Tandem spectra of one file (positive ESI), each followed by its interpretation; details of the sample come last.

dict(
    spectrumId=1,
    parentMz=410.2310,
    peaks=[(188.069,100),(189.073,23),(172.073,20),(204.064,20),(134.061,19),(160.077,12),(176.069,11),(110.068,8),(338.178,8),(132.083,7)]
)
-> Ranked ion formulas (unconfirmed): C17H36N3O6S+, score 0.09. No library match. Retention 5.6 min.

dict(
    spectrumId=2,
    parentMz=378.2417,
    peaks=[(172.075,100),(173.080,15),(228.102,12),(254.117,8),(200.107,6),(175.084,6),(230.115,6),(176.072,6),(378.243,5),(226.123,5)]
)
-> Ranked ion formulas (unconfirmed): C18H37NO5P+, score 0.82; C17H36N3O4S+, score 0.16. The first would be C18H36NO5P as [M+H]+. Assuming C18H37NO5P+: assigned ions: 254.117 C9H21NO5P+, 230.115 C7H21NO5P+, 228.102 C7H19NO5P+, 226.123 C8H21NO4P+, 176.072 C10H10NO2+. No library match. Retention 5.7 min.

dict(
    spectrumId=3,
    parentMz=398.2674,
    peaks=[(172.075,100,"C11H10NO+"),(173.079,17),(398.268,15,"precursor"),(176.070,8,"C10H10NO2+"),(380.257,6,"C25H34NO2+ loss of H2O"),(177.075,3),(144.079,2)]
)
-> Ion C25H36NO3+, likely [M+H]+ of C25H35NO3; structure open. Class: Prenol lipids. Estimated probability 0.89. Retention 5.7 min.
Possible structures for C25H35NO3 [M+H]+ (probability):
- 14% CC(C)=CCCC(C)=CCCC(C)(O)C1CC2=C3C=CC=CC3N(O)C(C)=C2O1
- 4% CC(C)=CCCC(C)=CCCC(C)(O)C1CC2=C(O1)c1ccccc1N(O)C2C
- 82% other

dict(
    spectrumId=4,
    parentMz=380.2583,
    peaks=[(172.076,100,"C11H10NO+"),(188.070,66,"C11H10NO2+"),(380.257,53,"precursor"),(210.091,15,"C14H12NO+"),(173.080,10),(189.075,7),(146.060,7,"C9H8NO+"),(184.076,6,"C12H10NO+"),(335.154,6),(364.260,5)]
)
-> Ion C25H34NO2+, likely [M+H]+ of C25H33NO2; structure open. Estimated probability 0.78. Retention 6.3 min.
Possible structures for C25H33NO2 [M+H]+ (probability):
- 11% aurachin B, CC(C)=CCCC(C)=CCCC(C)=CCc1c(O)c(C)[n+]([O-])c2ccccc12
- 8% aurachin C, CC(C)=CCCC(C)=CCCC(C)=CCc1c(C)n(O)c2ccccc2c1=O
- 81% other

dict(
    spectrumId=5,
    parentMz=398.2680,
    peaks=[(188.071,100,"C11H10NO2+"),(380.258,64,"C25H34NO2+ loss of H2O"),(210.091,31,"C14H12NO+"),(381.260,15),(189.074,14),(134.060,13,"C8H8NO+"),(176.071,9,"C10H10NO2+"),(160.075,7,"C10H10NO+"),(184.076,7,"C12H10NO+"),(172.075,6,"C11H10NO+")]
)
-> Ion C25H36NO3+, likely [M+H]+ of C25H35NO3; structure open. Estimated probability 0.82. Retention 6.3 min.

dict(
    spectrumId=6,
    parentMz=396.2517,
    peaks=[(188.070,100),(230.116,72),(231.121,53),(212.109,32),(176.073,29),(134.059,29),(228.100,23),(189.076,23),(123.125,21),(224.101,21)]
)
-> Tentative composition C25H34NO3+. This scan alone may not settle the call. Much of the strong signal is not assigned to this ion. Retention 6.7 min.

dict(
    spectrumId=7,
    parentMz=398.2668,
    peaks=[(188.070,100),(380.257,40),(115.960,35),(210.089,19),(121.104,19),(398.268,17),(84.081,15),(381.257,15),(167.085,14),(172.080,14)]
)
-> Mass differences fit H2O to 380.257. Fragments with one fitting formula: 84.081 C5H10N+. Often a marker: 84.081 (lysine or pipecolate immonium); isomers are possible. Formula: undetermined. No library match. Retention 6.9 min.

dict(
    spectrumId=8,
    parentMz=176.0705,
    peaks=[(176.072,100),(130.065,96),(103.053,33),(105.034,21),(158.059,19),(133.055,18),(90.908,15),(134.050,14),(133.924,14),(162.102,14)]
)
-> Ion C10H10NO2+, likely [M+H]+ of C10H9NO2; structure open. Retention 7.2 min.

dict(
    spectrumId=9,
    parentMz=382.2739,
    peaks=[(188.071,100,"C11H10NO2+"),(134.060,17,"C8H8NO+"),(382.273,17,"precursor"),(189.074,12),(160.075,9,"C10H10NO+"),(132.080,4,"C9H10N+"),(146.061,4),(172.075,3)]
)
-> Ion C25H36NO2+, likely [M+H]+ of C25H35NO2; structure open. Estimated probability 0.84. Retention 7.8 min.
Possible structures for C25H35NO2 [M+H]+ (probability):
- 11% CC(C)=CCCC(C)CCCC(C)=CCc1c(C)n(O)c2ccccc2c1=O (in silico)
- 89% other

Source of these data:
Source given for the study: environmental samples
Instrument: maXis
Preparation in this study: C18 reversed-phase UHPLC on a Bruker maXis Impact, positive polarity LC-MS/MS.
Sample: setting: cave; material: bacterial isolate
Dataset: Cave Bacteria Metabolic Profiling
Keywords: Cave Bacteria
